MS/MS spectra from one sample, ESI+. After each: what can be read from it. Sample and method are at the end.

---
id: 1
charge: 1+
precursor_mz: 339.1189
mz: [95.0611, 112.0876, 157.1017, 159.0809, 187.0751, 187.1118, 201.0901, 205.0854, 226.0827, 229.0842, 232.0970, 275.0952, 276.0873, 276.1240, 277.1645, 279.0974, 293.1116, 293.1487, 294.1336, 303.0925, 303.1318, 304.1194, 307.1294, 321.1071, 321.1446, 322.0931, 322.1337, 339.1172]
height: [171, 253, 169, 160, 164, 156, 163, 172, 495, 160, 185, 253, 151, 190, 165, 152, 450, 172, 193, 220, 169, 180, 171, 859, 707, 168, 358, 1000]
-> Ion formula C15H19N2O7+; adduct and structure open. This scan alone may not settle the call. Elutes at 2.4 min.

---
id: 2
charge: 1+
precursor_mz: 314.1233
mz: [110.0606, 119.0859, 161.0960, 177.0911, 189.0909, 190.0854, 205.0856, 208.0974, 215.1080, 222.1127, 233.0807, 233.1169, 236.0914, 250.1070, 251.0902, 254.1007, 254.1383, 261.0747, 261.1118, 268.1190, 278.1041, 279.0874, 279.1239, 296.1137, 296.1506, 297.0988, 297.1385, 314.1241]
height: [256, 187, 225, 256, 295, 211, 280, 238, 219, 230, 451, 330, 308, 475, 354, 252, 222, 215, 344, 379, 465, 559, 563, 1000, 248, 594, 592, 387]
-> Tentative composition C14H20NO7+. Elutes at 3.0 min.
Peaks: m/z 110.0606 C6H8NO+; m/z 119.0859 C9H11+ (C5H9NO7 lost); m/z 161.0960 C11H13O+ (C3H7NO6 lost); m/z 177.0911 C11H13O2+ (C3H7NO5 lost); m/z 189.0909 C12H13O2+ (C2H7NO5 lost); m/z 205.0856 C12H13O3+ (C2H7NO4 lost); m/z 208.0974 C11H14NO3+ (C3H6O4 lost); m/z 222.1127 C12H16NO3+ (C2H4O4 lost); m/z 233.0807 C13H13O4+ (CH7NO3 lost); m/z 268.1190 C13H18NO5+ (CH2O2 lost); m/z 278.1041 C14H16NO5+ (2 H2O lost); m/z 279.0874 C14H15O6+ (H2O + NH3 lost); m/z 296.1137 C14H18NO6+ (H2O lost); m/z 314.1241 C14H20NO7+ precursor

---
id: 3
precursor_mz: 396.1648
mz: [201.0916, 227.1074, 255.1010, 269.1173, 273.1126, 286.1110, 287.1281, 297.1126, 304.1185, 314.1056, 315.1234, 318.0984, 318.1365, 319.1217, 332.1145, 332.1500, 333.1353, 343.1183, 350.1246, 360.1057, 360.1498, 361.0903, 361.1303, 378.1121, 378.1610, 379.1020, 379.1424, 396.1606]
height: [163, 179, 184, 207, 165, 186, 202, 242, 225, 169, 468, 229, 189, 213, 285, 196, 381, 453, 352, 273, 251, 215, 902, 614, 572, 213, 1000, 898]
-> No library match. No formula scored well. Mass differences fit C2H6O to 350.1246, CH2O2 + H2O to 332.1500. Elutes at 3.6 min.

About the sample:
Source given for the study: environmental samples
MS platform: Q Exactive
Preparation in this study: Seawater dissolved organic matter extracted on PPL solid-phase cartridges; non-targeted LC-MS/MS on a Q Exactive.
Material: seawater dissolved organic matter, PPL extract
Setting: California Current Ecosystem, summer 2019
Extract: PPL solid-phase extraction
Project: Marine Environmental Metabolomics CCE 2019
